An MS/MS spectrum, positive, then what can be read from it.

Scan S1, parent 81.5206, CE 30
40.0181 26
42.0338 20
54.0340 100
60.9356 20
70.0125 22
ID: Not annotated. Retention 4.6 min.

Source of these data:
Species: Lacticaseibacillus casei
Mass spectrometer: Thermo Orbitrap Exploris 120
Method: positive ion mode, reversed phase
Treatment: hydrogen peroxide oxidative stress
Time: 2 hours
Genotype: wild type
Material: bacterial cells
Medium: MRS
Dose: 1.5 mM
Project: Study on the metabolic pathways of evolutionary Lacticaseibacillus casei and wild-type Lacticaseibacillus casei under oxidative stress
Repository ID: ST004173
